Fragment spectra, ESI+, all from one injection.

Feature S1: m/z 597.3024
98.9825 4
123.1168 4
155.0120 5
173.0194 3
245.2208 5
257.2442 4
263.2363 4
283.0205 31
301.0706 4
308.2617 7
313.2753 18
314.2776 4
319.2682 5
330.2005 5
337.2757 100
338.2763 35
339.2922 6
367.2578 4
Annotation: Tentatively the lipid LPI 18:2 (C27H49O12P, [M+H]+). It comes off at 4.8 min.

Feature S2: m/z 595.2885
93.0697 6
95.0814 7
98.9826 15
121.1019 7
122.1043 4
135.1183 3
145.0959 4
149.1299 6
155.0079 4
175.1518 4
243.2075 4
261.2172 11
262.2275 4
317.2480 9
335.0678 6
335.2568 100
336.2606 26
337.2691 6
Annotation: Probably LPI 18:3, C27H47O12P, as [M+H]+. It comes off at 4.5 min.

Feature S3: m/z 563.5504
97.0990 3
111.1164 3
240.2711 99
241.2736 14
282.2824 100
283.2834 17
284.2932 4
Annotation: Composition C36H71N2O2+; not identified further. Some main peaks are unassigned, so the spectrum may be mixed. It comes off at 6.7 min.

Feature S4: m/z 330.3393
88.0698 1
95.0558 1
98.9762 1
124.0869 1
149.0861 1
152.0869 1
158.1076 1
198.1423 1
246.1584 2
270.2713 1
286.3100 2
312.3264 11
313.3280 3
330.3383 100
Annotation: Mass differences fit H2O to 312.3264. Tentative composition C20H44NO2+. This scan alone may not settle the call. It comes off at 5.5 min.

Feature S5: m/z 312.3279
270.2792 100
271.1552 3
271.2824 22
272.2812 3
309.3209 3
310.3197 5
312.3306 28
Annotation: Mass differences fit C3H6 to 270.2792. Ion C20H42NO+, likely [M+H]+ of C20H41NO; structure open. It comes off at 7.8 min.
Ranked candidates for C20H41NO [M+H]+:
  N-propan-2-ylheptadecanamide, CCCCCCCCCCCCCCCCC(=O)NC(C)C, p=0.27
  N-propylheptadecanamide, CCCCCCCCCCCCCCCCC(=O)NCCC, p=0.04
  none of these, p=0.69

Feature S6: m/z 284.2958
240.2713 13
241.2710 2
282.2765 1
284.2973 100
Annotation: Tentative composition C18H38NO+. It comes off at 7.8 min.

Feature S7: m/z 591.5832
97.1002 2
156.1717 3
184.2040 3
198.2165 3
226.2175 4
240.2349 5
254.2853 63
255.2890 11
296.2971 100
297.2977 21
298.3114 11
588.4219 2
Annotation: Tentative composition C38H75N2O2+. This ion alone may not settle the call. It comes off at 7.1 min.

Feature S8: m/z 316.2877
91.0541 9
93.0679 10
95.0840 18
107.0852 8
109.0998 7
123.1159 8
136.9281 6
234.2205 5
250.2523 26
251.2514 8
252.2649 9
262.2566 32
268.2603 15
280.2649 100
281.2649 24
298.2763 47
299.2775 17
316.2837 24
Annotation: Mass differences fit H2O to 298.2763, 2 H2O to 280.2649, 3 H2O to 262.2566. Tentative composition C18H38NO3+. This scan alone may not settle the call. It comes off at 4.7 min.

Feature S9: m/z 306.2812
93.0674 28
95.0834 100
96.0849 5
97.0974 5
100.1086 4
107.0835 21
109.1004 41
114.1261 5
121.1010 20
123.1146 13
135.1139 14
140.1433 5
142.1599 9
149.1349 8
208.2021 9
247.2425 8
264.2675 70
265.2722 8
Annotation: Mass differences fit C2H2O to 264.2675. Assigned ions: 264.2675 C18H34N+, 95.0834 C7H11+. Tentative composition C20H36NO+. It comes off at 6.5 min.

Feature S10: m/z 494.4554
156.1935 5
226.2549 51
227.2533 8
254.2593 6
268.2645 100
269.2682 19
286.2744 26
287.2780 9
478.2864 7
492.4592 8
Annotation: Fragments: 286.2744 C17H36NO2+, 268.2645 C17H34NO+, 226.2549 C15H32N+. Tentative composition C31H60NO3+. It comes off at 8.9 min.

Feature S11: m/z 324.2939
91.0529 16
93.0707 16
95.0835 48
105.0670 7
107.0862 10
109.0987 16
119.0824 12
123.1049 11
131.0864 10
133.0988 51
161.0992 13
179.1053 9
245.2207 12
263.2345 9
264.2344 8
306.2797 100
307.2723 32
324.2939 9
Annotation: Mass differences fit H2O to 306.2797. Fragments: 306.2797 C20H36NO+, 131.0864 C10H11+, 107.0862 C8H11+, 95.0835 C7H11+, 93.0707 C7H9+, 91.0529 C7H7+. Ion C20H38NO2+, likely [M+H]+ of C20H37NO2; structure open. It comes off at 6.0 min.

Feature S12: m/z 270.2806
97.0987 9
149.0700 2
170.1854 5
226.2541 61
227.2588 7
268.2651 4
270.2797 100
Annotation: Tentative composition C17H36NO+. It comes off at 6.2 min.

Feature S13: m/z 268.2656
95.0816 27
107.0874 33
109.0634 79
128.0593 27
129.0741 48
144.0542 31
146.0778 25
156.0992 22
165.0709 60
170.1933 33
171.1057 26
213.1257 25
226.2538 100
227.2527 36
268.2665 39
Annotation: Mass differences fit C2H2O to 226.2538. Tentative composition C17H34NO+. This ion alone may not settle the call. Some main peaks are unassigned, so the spectrum may be mixed. It comes off at 4.9 min.

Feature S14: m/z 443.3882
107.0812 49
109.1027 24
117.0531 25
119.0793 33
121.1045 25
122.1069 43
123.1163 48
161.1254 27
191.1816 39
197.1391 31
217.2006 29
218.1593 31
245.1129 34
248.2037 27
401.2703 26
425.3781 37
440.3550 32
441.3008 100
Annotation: Mass differences fit H2O to 425.3781. Fragments: 425.3781 C30H49O+, 123.1163 C9H15+. Tentative composition C30H51O2+. Some main peaks are unassigned, so the spectrum may be mixed. It comes off at 7.2 min.

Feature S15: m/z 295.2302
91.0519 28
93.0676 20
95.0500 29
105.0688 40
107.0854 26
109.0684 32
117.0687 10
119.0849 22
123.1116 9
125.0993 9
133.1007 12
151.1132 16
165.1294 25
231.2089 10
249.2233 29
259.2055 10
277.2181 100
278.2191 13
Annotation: Mass differences fit H2O to 277.2181, 2 H2O to 259.2055, CH2O2 to 249.2233. Tentative composition C18H31O3+. This scan alone may not settle the call. It comes off at 5.6 min.

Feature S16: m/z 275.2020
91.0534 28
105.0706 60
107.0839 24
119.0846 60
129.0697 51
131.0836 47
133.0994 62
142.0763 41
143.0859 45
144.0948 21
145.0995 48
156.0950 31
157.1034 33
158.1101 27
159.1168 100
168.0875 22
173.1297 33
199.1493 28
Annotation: Main product ions: 159.1168 C12H15+, 133.0994 C10H13+, 105.0706 C8H9+. Tentative composition C18H27O2+. It comes off at 4.5 min.

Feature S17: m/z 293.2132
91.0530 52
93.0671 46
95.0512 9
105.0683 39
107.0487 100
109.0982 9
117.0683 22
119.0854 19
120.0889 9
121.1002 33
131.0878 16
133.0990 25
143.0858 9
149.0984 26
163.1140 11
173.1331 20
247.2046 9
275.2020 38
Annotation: Mass differences fit H2O to 275.2020. Tentative composition C18H29O3+. This scan alone may not settle the call. It comes off at 5.3 min.
Ranked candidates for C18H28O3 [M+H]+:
  FA 18:4+1O, CCC=CCC1C(=O)C=CC1CCCCCCCC(=O)O, p=0.16
  8-[3-oxo-2-[(E)-pent-2-enyl]cyclopenten-1-yl]octanoic acid, CCC=CCC1=C(CCCCCCCC(=O)O)CCC1=O, p=0.04
  none of these, p=0.80

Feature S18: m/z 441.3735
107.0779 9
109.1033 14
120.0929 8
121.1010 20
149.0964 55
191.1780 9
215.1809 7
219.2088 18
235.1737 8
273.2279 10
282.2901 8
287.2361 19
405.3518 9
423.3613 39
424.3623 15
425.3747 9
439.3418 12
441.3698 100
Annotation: Mass differences fit H2O to 423.3613, 2 H2O to 405.3518. Assigned ions: 423.3613 C30H47O+, 149.0964 C10H13O+. Tentative composition C30H49O2+. It comes off at 7.7 min.

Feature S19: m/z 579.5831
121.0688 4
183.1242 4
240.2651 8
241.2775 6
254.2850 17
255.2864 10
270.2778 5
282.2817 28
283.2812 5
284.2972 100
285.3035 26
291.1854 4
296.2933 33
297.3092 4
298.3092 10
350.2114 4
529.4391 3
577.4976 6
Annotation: Fragments: 298.3092 C19H40NO+, 296.2933 C19H38NO+, 284.2972 C18H38NO+, 282.2817 C18H36NO+, 270.2778 C17H36NO+, 254.2850 C17H36N+. Tentative composition C37H75N2O2+. It comes off at 7.1 min.
Ranked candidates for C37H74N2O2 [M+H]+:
  N-[(octadecanoylamino)methyl]octadecanamide, CCCCCCCCCCCCCCCCCC(=O)NCNC(=O)CCCCCCCCCCCCCCCCC, p=0.40
  none of these, p=0.60

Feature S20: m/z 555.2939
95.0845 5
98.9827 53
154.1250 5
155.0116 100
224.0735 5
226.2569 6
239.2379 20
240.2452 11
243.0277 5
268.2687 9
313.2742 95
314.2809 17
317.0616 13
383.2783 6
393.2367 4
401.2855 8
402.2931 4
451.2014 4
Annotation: Fragment formulas: 313.2742 C19H37O3+, 98.9827 H4O4P+. Probably LPI 16:0, C25H49O12P, as [M+H-H2O]+. It comes off at 4.9 min.

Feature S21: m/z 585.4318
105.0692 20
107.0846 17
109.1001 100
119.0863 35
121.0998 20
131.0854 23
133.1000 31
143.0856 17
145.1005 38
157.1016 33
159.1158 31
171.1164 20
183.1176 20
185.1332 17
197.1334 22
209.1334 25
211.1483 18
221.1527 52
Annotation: Peaks explained: 221.1527 C14H21O2+, 145.1005 C11H13+, 119.0863 C9H11+, 109.1001 C8H13+. Ion C40H57O3+, likely [M+H]+ of C40H56O3; structure open. Class: Prenol lipids. It comes off at 7.4 min.
Ranked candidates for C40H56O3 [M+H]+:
  Antheraxanthin, CC(C=CC=C(C)C=CC1=C(C)CC(O)CC1(C)C)=CC=CC=C(C)C=CC=C(C)C=CC12OC1(C)CC(O)CC2(C)C, p=0.24
  capsanthin, CC(C=CC=C(C)C=CC(=O)C1(C)CC(O)CC1(C)C)=CC=CC=C(C)C=CC=C(C)C=CC1=C(C)CC(O)CC1(C)C, p=0.21
  CC(=O)CCCC(C)(C)C(=O)C=CC(C)=CC=CC(C)=CC=CC=C(C)C=CC=C(C)C=CC12OC1(C)CCCC2(C)C, p=0.04
  none of these, p=0.51

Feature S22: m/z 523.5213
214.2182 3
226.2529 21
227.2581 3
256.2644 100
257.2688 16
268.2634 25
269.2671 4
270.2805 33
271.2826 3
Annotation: Fragment formulas: 270.2805 C17H36NO+, 256.2644 C16H34NO+. [M+H]+ of C33H66N2O2; a weak lead is N-[(hexadecanoylamino)methyl]hexadecanamide, CCCCCCCCCCCCCCCC(=O)NCNC(=O)CCCCCCCCCCCCCCC or something close to it. It comes off at 6.5 min.
Ranked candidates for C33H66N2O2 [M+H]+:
  N-[(hexadecanoylamino)methyl]hexadecanamide, CCCCCCCCCCCCCCCC(=O)NCNC(=O)CCCCCCCCCCCCCCC, p=0.58
  none of these, p=0.42

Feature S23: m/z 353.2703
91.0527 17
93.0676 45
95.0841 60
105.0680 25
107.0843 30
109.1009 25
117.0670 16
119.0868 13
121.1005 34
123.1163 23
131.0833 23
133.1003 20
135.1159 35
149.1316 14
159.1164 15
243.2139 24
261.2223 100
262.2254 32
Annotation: Ion C21H37O4+, likely [M+H]+ of C21H36O4; structure open. This scan alone may not settle the call. It comes off at 5.0 min.

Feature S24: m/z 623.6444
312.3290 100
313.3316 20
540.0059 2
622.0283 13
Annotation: Tentative composition C40H83N2O2+. It comes off at 7.9 min.

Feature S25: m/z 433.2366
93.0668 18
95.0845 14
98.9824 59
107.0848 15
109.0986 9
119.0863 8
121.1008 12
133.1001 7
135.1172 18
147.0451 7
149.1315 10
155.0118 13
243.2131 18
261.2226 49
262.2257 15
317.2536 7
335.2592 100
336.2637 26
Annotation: Mass differences fit H3PO4 to 335.2592. Main product ions: 335.2592 C21H35O3+, 261.2226 C18H29O+, 135.1172 C10H15+, 98.9824 H4O4P+. Tentatively the lipid LPA 18:3 (C21H37O7P, [M+H]+). It comes off at 5.0 min.

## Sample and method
Listed for the study as a whole: Solanum lycopersicum, Capsicum annuum, Solanum umbelliferum
Mass spectrometer: micrOTOF-Q II
Fruit state: dry
Material: fruit
Extract: ethyl acetate:methanol:water 2:2:1
Dataset: 3D Nightshades MTQ
MassIVE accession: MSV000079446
